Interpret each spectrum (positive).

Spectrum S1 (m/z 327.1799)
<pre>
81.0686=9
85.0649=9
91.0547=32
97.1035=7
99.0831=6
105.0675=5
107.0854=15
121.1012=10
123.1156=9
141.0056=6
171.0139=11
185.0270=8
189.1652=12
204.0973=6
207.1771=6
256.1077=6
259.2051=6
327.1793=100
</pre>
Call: Tentative composition C17H27O6+. RT = 250 s

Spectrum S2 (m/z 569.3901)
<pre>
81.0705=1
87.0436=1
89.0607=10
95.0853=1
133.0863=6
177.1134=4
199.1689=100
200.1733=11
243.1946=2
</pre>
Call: Tentatively CCCCCCCCCC(=O)OCCOCCOCCOCCOCCOCCOCCOCCOCCO (C28H56O11, [M+H]+). RT = 260 s.
Annotated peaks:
  89.0607 C4H9O2+
  133.0863 C6H13O3+
  199.1689 C12H23O2+
Chance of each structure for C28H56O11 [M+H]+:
  CCCCCCCCCC(=O)OCCOCCOCCOCCOCCOCCOCCOCCOCCO 68%
  not listed 32%

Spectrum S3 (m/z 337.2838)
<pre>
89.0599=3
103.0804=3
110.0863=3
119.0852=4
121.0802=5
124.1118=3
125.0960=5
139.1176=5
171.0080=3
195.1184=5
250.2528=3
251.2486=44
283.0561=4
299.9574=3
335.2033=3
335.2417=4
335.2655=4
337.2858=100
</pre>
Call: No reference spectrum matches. Formula: undetermined. Small ions: 125.0960 C8H13O+, 124.1118 C8H14N+, 119.0852 C9H11+, 89.0599 C4H9O2+. RT = 264 s

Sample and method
Source: Homo sapiens
Mass spectrometer: maXis
This injection: method: maXis QTOF LC-MS
Title: American Gut Project - Subset of High vs Low Plant Eaters - MZmine Processing for FBMN
